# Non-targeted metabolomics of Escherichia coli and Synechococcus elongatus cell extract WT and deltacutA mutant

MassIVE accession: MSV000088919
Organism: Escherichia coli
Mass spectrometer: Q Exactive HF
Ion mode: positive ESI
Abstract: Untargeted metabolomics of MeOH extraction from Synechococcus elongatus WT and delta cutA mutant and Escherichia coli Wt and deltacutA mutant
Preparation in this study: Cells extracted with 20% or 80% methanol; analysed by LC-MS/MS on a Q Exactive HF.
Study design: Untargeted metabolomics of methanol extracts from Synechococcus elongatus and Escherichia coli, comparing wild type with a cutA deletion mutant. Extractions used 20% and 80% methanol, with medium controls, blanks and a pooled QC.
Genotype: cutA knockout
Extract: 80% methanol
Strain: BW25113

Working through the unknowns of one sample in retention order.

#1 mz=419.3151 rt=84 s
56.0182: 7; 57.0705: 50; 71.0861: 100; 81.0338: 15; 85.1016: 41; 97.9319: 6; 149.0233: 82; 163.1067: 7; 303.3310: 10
Fragments with one fitting formula: 85.1016 C6H13+, 81.0338 C5H5O+, 71.0861 C5H11+.

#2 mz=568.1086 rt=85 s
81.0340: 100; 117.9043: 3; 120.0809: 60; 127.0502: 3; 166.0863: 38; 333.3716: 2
Ranked ion formulas (unconfirmed): C27H22NO13+ (score 0.70, explains 83%). Under C27H22NO13+: main product ions: 166.0863 C9H12NO2+, 81.0340 C5H5O+.

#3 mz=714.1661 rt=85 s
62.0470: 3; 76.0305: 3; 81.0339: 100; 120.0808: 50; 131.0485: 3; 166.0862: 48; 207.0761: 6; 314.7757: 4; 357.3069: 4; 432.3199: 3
Fragments with one fitting formula: 120.0808 C8H10N+, 81.0339 C5H5O+. Often a marker: 120.0808 (phenylalanine immonium); isomers are possible.

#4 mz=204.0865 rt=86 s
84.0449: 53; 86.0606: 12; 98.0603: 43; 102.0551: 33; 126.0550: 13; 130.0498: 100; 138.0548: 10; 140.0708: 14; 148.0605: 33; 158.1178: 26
[M+H]+ of C8H13NO5; a weak lead is 2-(propanoylamino)pentanedioic acid, CCC(=O)NC(CCC(=O)O)C(=O)O or something close to it. Class: Carboxylic acids and derivatives.
Possible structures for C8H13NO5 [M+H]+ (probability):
- 2-(propanoylamino)pentanedioic acid, CCC(=O)NC(CCC(=O)O)C(=O)O (0.41)
- not listed (0.59)
Peak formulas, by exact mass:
- m/z 148.0605 C5H10NO4+
- m/z 140.0708 C7H10NO2+
- m/z 138.0548 C7H8NO2+
- m/z 130.0498 C5H8NO3+
- m/z 126.0550 C6H8NO2+
- m/z 102.0551 C4H8NO2+
- m/z 98.0603 C5H8NO+
- m/z 86.0606 C4H8NO+
- m/z 84.0449 C4H6NO+

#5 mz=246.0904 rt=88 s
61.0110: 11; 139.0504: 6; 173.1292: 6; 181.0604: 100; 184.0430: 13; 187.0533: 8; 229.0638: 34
C9H16N3O3S+; most likely C9H15N3O3S as [M+H]+. No structure assigned.
Possible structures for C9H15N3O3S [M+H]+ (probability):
- CSCCC1NC(=O)C(CC(N)=O)NC1=O (in silico) (0.17)
- not listed (0.83)
Peak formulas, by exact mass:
- m/z 229.0638 C9H13N2O3S+
- m/z 187.0533 C7H11N2O2S+
- m/z 184.0430 C8H10NO2S+
- m/z 181.0604 C8H9N2O3+
- m/z 139.0504 C6H7N2O2+
- m/z 61.0110 C2H5S+

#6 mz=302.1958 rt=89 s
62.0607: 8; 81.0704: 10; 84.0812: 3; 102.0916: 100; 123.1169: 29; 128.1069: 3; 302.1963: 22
Tentatively CC1(C)CC(OC(=O)CCC(=O)O)CC(C)(C)N1CCO (C15H27NO5, [M+H]+).
Possible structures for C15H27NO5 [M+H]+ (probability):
- CC1(C)CC(OC(=O)CCC(=O)O)CC(C)(C)N1CCO (0.65)
- CC1(C)CC(O)CC(C)(C)N1CCOC(=O)CCC(=O)O (0.05)
- CCON1C(C)(C)CC(OC(=O)CCC(=O)O)CC1(C)C (0.04)
- CC(O)N1C(C)(C)CC(OC(=O)CCC(=O)O)CC1(C)C (0.03)
- not listed (0.23)
Peak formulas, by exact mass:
- m/z 302.1963 precursor
- m/z 123.1169 C9H15+
- m/z 102.0916 C5H12NO+
- m/z 81.0704 C6H9+
- m/z 62.0607 C2H8NO+

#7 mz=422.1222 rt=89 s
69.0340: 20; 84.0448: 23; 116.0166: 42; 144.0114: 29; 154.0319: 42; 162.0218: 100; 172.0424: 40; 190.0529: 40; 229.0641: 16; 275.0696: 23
C15H24N3O9S+; most likely C15H23N3O9S as [M+H]+. No structure assigned. Class: Carboxylic acids and derivatives.
Possible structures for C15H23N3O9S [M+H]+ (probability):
- CC(SCC(NC(=O)CCC(N)C(=O)O)C(=O)NCC(=O)O)C(C=O)C(=O)O (in silico) (0.05)
- NC(CCC(=O)NC(CSC1CC(=O)C(O)C1O)C(=O)NCC(=O)O)C(=O)O (0.05)
- not listed (0.90)
Peak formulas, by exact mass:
- m/z 275.0696 C10H15N2O5S+
- m/z 229.0641 C9H13N2O3S+
- m/z 190.0529 C7H12NO3S+
- m/z 172.0424 C7H10NO2S+
- m/z 162.0218 C5H8NO3S+
- m/z 154.0319 C7H8NOS+
- m/z 144.0114 C5H6NO2S+
- m/z 116.0166 C4H6NOS+
- m/z 84.0448 C4H6NO+
- m/z 69.0340 C4H5O+

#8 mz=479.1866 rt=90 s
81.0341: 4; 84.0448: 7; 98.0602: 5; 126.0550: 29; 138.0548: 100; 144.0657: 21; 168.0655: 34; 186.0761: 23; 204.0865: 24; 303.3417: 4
[M+H-H2O]+ of C19H32N2O13; probably (NAG)(NAM)-None, CC(=O)NC1C(OC2C(CO)OC(O)C(NC(C)=O)C2OC(C)C(=O)O)OC(CO)C(O)C1O or a near isomer. Class: Organooxygen compounds.
Possible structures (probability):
- (NAG)(NAM)-None, CC(=O)NC1C(OC2C(CO)OC(O)C(NC(C)=O)C2OC(C)C(=O)O)OC(CO)C(O)C1O as [M+H-H2O]+ (0.48)
- (NAG)(anNAM)-None, CC(=O)NC1C(OC2C3COC(O3)C(NC(C)=O)C2OC(C)C(=O)O)OC(CO)C(O)C1O as [M+H]+ (0.07)
- beta-MurNAc-(1->4)-GlcpNAc, CC(=O)NC1C(O)OC(CO)C(OC2OC(CO)C(O)C(OC(C)C(=O)O)C2NC(C)=O)C1O as [M+H-H2O]+ (0.07)
- CC(=O)NC1C(OC(=O)C(C)OC2C(O)C(CO)OC(O)C2NC(C)=O)OC(CO)C(O)C1O as [M+H-H2O]+ (0.03)
- not listed (0.35)
Peak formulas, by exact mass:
- m/z 204.0865 C8H14NO5+
- m/z 186.0761 C8H12NO4+
- m/z 168.0655 C8H10NO3+
- m/z 144.0657 C6H10NO3+
- m/z 138.0548 C7H8NO2+
- m/z 126.0550 C6H8NO2+
- m/z 98.0602 C5H8NO+
- m/z 84.0448 C4H6NO+
- m/z 81.0341 C5H5O+

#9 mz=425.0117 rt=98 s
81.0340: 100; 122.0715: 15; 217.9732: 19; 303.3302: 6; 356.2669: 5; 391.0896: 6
Tentatively TDP, Cc1cn(C2CC(O)C(COP(=O)(O)OP(=O)(O)O)O2)c(=O)[nH]c1=O (C10H16N2O11P2, [M+Na]+).
Possible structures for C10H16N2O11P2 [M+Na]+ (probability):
- TDP, Cc1cn(C2CC(O)C(COP(=O)(O)OP(=O)(O)O)O2)c(=O)[nH]c1=O (0.55)
- Thymidine-3',5'-diphosphate, Cc1cn(C2CC(OP(=O)(O)O)C(COP(=O)(O)O)O2)c(=O)[nH]c1=O (0.10)
- not listed (0.35)
Peak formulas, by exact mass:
- m/z 81.0340 C5H5O+

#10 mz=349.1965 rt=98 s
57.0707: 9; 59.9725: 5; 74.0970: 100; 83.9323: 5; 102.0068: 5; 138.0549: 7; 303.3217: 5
Fragments with one fitting formula: 138.0549 C7H8NO2+, 74.0970 C4H12N+. Ranked ion formulas (unconfirmed): C15H29N2O7+ (score 0.26, explains 51%).

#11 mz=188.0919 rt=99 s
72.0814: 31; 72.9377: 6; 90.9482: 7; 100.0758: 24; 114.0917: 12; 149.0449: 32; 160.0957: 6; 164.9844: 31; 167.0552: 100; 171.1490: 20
Likely siloxane background ion.

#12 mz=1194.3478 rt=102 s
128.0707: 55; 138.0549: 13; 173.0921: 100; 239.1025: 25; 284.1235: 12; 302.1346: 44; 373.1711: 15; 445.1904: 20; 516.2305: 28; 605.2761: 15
[M+H]+ of C41H65N9O28P2; a weak lead is CC(=O)NC1C(OP(=O)(O)OP(=O)(O)OCC2OC(n3ccc(=O)[nH]c3=O)C(O)C2O)OC(CO)C(O)C1OC(C)C(=O)NC(C)C(=O)NC(CCC(=O)NC(CCCC(N)C(=O)O)C(=O)NC(C)C(=O)NC(C)C(=O)O)C(=O)O or something close to it.
Possible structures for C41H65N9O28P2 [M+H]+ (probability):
- CC(=O)NC1C(OP(=O)(O)OP(=O)(O)OCC2OC(n3ccc(=O)[nH]c3=O)C(O)C2O)OC(CO)C(O)C1OC(C)C(=O)NC(C)C(=O)NC(CCC(=O)NC(CCCC(N)C(=O)O)C(=O)NC(C)C(=O)NC(C)C(=O)O)C(=O)O (0.41)
- CC(=O)NC1C(OP(=O)(O)OP(=O)(O)OCC2OC(n3ccc(=O)[nH]c3=O)C(O)C2O)OC(CO)C(O)C1OC(C)C(=O)NC(C)C(=O)NC(CCC(=O)O)C(=O)NC(CCCC(N)C(=O)O)C(=O)NC(C)C(=O)NC(C)C(=O)O (0.07)
- CC(=O)NC1C(OP(=O)(O)OP(=O)(O)OCC2OC(n3ccc(=O)[nH]c3=O)C(O)C2O)OC(CO)C(O)C1OC(C)C(=O)NC(C)C(=O)NC(CCC(=O)NC(CCCC(N)C(=O)NC(C)C(=O)NC(C)C(=O)O)C(=O)O)C(=O)O (0.03)
- not listed (0.49)
Peak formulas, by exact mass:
- m/z 128.0707 C6H10NO2+

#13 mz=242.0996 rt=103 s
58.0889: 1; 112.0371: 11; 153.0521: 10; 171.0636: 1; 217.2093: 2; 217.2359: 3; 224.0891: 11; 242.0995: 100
Likely pantothenic acid, CC(C)(CO)C(O)C(=O)NCCC(=O)O (C9H17NO5, [M+Na]+).
Possible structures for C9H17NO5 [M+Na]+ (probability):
- pantothenic acid, CC(C)(CO)C(O)C(=O)NCCC(=O)O (0.85)
- not listed (0.15)
Peak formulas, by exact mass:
- m/z 242.0995 precursor
- m/z 224.0891 C9H15NNaO4+
- m/z 171.0636 C6H12NaO4+
- m/z 153.0521 C6H10NaO3+
- m/z 112.0371 C3H7NNaO2+

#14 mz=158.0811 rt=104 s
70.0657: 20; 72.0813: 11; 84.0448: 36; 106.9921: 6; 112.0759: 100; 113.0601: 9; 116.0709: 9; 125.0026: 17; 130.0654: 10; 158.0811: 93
Likely N-acetylproline, CC(=O)N1CCCC1C(=O)O (C7H11NO3, [M+H]+).
Possible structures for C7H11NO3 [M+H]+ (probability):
- N-acetylproline, CC(=O)N1CCCC1C(=O)O (0.73)
- not listed (0.27)
Peak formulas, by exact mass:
- m/z 158.0811 precursor
- m/z 116.0709 C5H10NO2+
- m/z 113.0601 C6H9O2+
- m/z 112.0759 C6H10NO+
- m/z 84.0448 C4H6NO+
- m/z 72.0813 C4H10N+
- m/z 70.0657 C4H8N+ pyrrolinium (proline/pyrrolidine immonium)

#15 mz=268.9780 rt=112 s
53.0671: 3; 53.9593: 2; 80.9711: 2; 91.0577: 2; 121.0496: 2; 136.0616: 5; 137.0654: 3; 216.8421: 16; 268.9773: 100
No confident match or formula.

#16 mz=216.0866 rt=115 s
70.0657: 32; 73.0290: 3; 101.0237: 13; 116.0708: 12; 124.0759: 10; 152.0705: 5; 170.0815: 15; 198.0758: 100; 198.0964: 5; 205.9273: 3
Likely Succinyl-L-proline, O=C(O)CCC(=O)N1CCCC1C(=O)O (C9H13NO5, [M+H]+). Class: Carboxylic acids and derivatives.
Possible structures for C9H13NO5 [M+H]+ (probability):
- Succinyl-L-proline, O=C(O)CCC(=O)N1CCCC1C(=O)O (0.77)
- not listed (0.23)
Peak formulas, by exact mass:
- m/z 198.0758 C9H12NO4+
- m/z 170.0815 C8H12NO3+
- m/z 152.0705 C8H10NO2+
- m/z 124.0759 C7H10NO+
- m/z 116.0708 C5H10NO2+ (*N1CCCC1C(=O)O)
- m/z 101.0237 C4H5O3+ (*C(=O)CCC(=O)O)
- m/z 70.0657 C4H8N+ pyrrolinium (proline/pyrrolidine immonium)

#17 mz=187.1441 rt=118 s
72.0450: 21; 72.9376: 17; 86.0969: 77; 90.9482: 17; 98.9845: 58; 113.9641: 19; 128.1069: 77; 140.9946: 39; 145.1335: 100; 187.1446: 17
Tentatively N-(5-acetamidopentyl)acetamide, CC(=O)NCCCCCNC(C)=O (C9H18N2O2, [M+H]+). Class: Carboxylic acids and derivatives.
Possible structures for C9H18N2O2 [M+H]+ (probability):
- N-(5-acetamidopentyl)acetamide, CC(=O)NCCCCCNC(C)=O (0.54)
- not listed (0.46)
Peak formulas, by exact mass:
- m/z 187.1446 precursor
- m/z 145.1335 C7H17N2O+
- m/z 128.1069 C7H14NO+
- m/z 86.0969 C5H12N+
- m/z 72.0450 C3H6NO+

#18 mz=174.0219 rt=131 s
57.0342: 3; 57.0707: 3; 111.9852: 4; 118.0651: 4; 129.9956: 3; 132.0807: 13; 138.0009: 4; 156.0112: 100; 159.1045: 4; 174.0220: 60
Tentatively 2-(1-hydroxyethyl)-1,3-thiazole-4-carboxylic acid, CC(O)c1nc(C(=O)O)cs1 (C6H7NO3S, [M+H]+). Class: Azoles.
Possible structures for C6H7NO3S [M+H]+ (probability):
- 2-(1-hydroxyethyl)-1,3-thiazole-4-carboxylic acid, CC(O)c1nc(C(=O)O)cs1 (0.69)
- not listed (0.31)
Peak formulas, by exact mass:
- m/z 174.0220 precursor
- m/z 156.0112 C6H6NO2S+

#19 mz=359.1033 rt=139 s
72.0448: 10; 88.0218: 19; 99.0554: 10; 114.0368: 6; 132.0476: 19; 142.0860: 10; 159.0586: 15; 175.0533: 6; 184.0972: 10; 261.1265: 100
Likely Phosphopantetheine, CC(C)(COP(=O)(O)O)C(O)C(=O)NCCC(=O)NCCS (C11H23N2O7PS, [M+H]+). Class: Organic phosphoric acids and derivatives.
Possible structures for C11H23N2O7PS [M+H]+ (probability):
- Phosphopantetheine, CC(C)(COP(=O)(O)O)C(O)C(=O)NCCC(=O)NCCS (0.80)
- not listed (0.20)
Peak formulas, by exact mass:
- m/z 261.1265 C11H21N2O3S+ (*CC(C)(C)C(O)C(=O)NCCC(=O)NCCS)
- m/z 184.0972 C9H14NO3+
- m/z 175.0533 C6H11N2O2S+ (*C(=O)NCCC(=O)NCCS)
- m/z 159.0586 C6H11N2OS+
- m/z 142.0860 C7H12NO2+
- m/z 132.0476 C5H10NOS+ (*CCC(=O)NCCS)
- m/z 114.0368 C5H8NS+
- m/z 99.0554 C4H7N2O+
- m/z 88.0218 C3H6NS+
- m/z 72.0448 C3H6NO+

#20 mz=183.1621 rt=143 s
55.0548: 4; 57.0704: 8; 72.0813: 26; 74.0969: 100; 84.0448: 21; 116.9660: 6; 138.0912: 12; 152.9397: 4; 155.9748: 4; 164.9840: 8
Fragments with one fitting formula: 74.0969 C4H12N+, 72.0813 C4H10N+.

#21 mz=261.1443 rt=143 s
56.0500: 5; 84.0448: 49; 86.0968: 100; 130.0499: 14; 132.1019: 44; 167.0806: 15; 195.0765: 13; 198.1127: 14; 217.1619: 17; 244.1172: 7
[M+H]+ of C11H20N2O5; a weak lead is gamma-Glutamylleucine, CC(C)CC(NC(=O)CCC(N)C(=O)O)C(=O)O or something close to it. Class: Carboxylic acids and derivatives.
Possible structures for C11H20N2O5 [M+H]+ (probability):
- gamma-Glutamylleucine, CC(C)CC(NC(=O)CCC(N)C(=O)O)C(=O)O (0.56)
- gamma-Glu-Ile, CCC(C)C(NC(=O)CCC(N)C(=O)O)C(=O)O (0.15)
- 2-[[(4S)-4-amino-4-carboxybutanoyl]amino]hexanoic acid, CCCCC(NC(=O)CCC(N)C(=O)O)C(=O)O (0.08)
- not listed (0.21)
Peak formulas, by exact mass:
- m/z 198.1127 C10H16NO3+
- m/z 195.0765 C9H11N2O3+
- m/z 132.1019 C6H14NO2+
- m/z 130.0499 C5H8NO3+
- m/z 86.0968 C5H12N+
- m/z 84.0448 C4H6NO+
- m/z 56.0500 C3H6N+

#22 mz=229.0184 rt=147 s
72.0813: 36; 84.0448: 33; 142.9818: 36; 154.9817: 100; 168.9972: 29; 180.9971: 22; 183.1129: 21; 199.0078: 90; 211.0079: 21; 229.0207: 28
Precursor loses H2O to 211.0079, CH2O to 199.0078, C2H4O2 to 168.9972.

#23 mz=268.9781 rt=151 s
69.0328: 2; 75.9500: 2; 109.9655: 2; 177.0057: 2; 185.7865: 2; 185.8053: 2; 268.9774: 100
Likely inorganic or metal-containing ion.

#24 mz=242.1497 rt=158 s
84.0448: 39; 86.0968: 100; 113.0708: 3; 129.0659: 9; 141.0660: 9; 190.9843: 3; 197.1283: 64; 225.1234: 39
[M+H]+ of C11H19N3O3; a weak lead is CC(C)CC1NC(=O)C(CCC(N)=O)NC1=O or something close to it. Class: Carboxylic acids and derivatives.
Possible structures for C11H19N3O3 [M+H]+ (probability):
- CC(C)CC1NC(=O)C(CCC(N)=O)NC1=O (0.64)
- 3-(5-butan-2-yl-3,6-dioxopiperazin-2-yl)propanamide, CCC(C)C1NC(=O)C(CCC(N)=O)NC1=O (in silico) (0.03)
- not listed (0.33)
Peak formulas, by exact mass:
- m/z 225.1234 C11H17N2O3+
- m/z 197.1283 C10H17N2O2+
- m/z 141.0660 C6H9N2O2+
- m/z 129.0659 C5H9N2O2+
- m/z 86.0968 C5H12N+
- m/z 84.0448 C4H6NO+

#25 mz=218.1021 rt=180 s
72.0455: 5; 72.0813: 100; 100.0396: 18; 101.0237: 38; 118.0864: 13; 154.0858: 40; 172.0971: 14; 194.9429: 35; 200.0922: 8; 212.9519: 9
Likely 2-(3-carboxypropanoylamino)-3-methylbutanoic acid, CC(C)C(NC(=O)CCC(=O)O)C(=O)O (C9H15NO5, [M+H]+). Class: Carboxylic acids and derivatives.
Possible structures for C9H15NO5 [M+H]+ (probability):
- 2-(3-carboxypropanoylamino)-3-methylbutanoic acid, CC(C)C(NC(=O)CCC(=O)O)C(=O)O (0.71)
- not listed (0.29)
Peak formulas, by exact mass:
- m/z 200.0922 C9H14NO4+
- m/z 172.0971 C8H14NO3+
- m/z 154.0858 C8H12NO2+
- m/z 118.0864 C5H12NO2+ (*NC(C(=O)O)C(C)C)
- m/z 101.0237 C4H5O3+ (*C(=O)CCC(=O)O)
- m/z 100.0396 C4H6NO2+
- m/z 72.0813 C4H10N+ valine immonium

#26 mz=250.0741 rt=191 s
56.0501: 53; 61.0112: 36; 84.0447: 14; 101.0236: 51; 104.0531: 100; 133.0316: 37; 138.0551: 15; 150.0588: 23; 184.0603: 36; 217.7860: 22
Likely N-succinyl methionine, CSCCC(NC(=O)CCC(=O)O)C(=O)O (C9H15NO5S, [M+H]+). Class: Carboxylic acids and derivatives.
Possible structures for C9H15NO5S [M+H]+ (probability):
- N-succinyl methionine, CSCCC(NC(=O)CCC(=O)O)C(=O)O (0.75)
- not listed (0.25)
Peak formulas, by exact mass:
- m/z 184.0603 C8H10NO4+
- m/z 150.0588 C5H12NO2S+ (*NC(CCSC)C(=O)O)
- m/z 138.0551 C7H8NO2+
- m/z 133.0316 C5H9O2S+ (*C(CCSC)C(=O)O)
- m/z 104.0531 C4H10NS+
- m/z 101.0236 C4H5O3+ (*C(=O)CCC(=O)O)
- m/z 84.0447 C4H6NO+
- m/z 61.0112 C2H5S+
- m/z 56.0501 C3H6N+

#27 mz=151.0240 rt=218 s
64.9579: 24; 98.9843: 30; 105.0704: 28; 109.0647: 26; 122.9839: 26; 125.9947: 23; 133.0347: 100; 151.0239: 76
No annotation.

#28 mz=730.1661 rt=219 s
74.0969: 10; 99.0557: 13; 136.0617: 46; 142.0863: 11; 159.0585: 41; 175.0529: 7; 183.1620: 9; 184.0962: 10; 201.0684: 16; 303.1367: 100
Likely 3'-dephospho-acetyl-coenzyme A, CC(=O)SCCNC(=O)CCNC(=O)C(O)C(C)(C)COP(=O)(O)OP(=O)(O)OCC1OC(n2cnc3c(N)ncnc32)C(O)C1O (C23H37N7O14P2S, [M+H]+). Class: Fatty Acyls.
Possible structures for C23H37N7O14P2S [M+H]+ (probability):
- 3'-dephospho-acetyl-coenzyme A, CC(=O)SCCNC(=O)CCNC(=O)C(O)C(C)(C)COP(=O)(O)OP(=O)(O)OCC1OC(n2cnc3c(N)ncnc32)C(O)C1O (0.71)
- not listed (0.29)
Peak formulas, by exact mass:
- m/z 159.0585 C6H11N2OS+
- m/z 136.0617 C5H6N5+ protonated adenine
- m/z 99.0557 C4H7N2O+
- m/z 74.0969 C4H12N+

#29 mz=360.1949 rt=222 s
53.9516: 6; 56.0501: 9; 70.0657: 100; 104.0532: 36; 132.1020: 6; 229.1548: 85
C16H30N3O4S+; most likely C16H29N3O4S as [M+H]+. No structure assigned.
Possible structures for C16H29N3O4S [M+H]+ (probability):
- Met-Pro-Leu, CSCCC(N)C(=O)N1CCCC1C(=O)NC(CC(C)C)C(=O)O (0.20)
- Met-Pro-Ile, CCC(C)C(NC(=O)C1CCCN1C(=O)C(N)CCSC)C(=O)O (0.17)
- not listed (0.63)
Peak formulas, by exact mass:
- m/z 229.1548 C11H21N2O3+
- m/z 132.1020 C6H14NO2+
- m/z 104.0532 C4H10NS+
- m/z 70.0657 C4H8N+
- m/z 56.0501 C3H6N+

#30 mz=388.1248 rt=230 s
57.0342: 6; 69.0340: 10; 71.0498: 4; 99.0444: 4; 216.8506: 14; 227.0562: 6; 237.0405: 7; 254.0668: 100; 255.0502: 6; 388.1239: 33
[M+H]+ of C17H17N5O6; a weak lead is Cc1cc2nc3c(=O)[nH]c(=O)nc-3n(CC(O)C(O)C(O)CO)c2cc1C#N or something close to it. Class: Pteridines and derivatives.
Possible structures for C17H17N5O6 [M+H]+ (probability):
- Cc1cc2nc3c(=O)[nH]c(=O)nc-3n(CC(O)C(O)C(O)CO)c2cc1C#N (0.37)
- [C-]#[N+]c1cc2c(cc1C)nc1c(=O)[nH]c(=O)nc-1n2CC(O)C(O)C(O)CO (0.06)
- not listed (0.57)
Peak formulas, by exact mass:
- m/z 388.1239 precursor
- m/z 99.0444 C5H7O2+
- m/z 69.0340 C4H5O+
- m/z 57.0342 C3H5O+

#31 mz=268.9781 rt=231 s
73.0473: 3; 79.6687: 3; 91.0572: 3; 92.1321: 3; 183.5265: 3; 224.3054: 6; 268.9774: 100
Likely siloxane background ion.

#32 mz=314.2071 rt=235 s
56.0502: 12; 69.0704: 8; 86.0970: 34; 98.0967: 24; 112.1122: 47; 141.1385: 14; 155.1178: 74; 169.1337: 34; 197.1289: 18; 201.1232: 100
C15H28N3O4+; most likely C15H27N3O4 as [M+H]+. No structure assigned. Class: Carboxylic acids and derivatives.
Peak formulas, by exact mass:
- m/z 201.1232 C9H17N2O3+
- m/z 197.1289 C10H17N2O2+
- m/z 169.1337 C9H17N2O+
- m/z 155.1178 C8H15N2O+
- m/z 141.1385 C8H17N2+
- m/z 112.1122 C7H14N+
- m/z 98.0967 C6H12N+
- m/z 86.0970 C5H12N+
- m/z 69.0704 C5H9+
- m/z 56.0502 C3H6N+

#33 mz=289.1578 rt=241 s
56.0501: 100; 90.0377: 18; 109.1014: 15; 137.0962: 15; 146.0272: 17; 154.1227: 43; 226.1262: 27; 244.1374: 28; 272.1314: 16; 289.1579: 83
Ion formula probably C13H25N2O3S+.
Peak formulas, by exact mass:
- m/z 289.1579 precursor
- m/z 272.1314 C13H22NO3S+
- m/z 244.1374 C12H22NO2S+
- m/z 226.1262 C12H20NOS+
- m/z 154.1227 C9H16NO+
- m/z 146.0272 C5H8NO2S+
- m/z 137.0962 C9H13O+
- m/z 109.1014 C8H13+
- m/z 90.0377 C3H8NS+
- m/z 56.0501 C3H6N+

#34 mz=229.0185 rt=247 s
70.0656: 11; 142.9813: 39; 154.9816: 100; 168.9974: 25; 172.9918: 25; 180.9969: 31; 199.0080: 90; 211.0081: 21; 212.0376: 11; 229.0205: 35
Precursor loses H2O to 211.0081, CH2O to 199.0080, C2H4O2 to 168.9974.
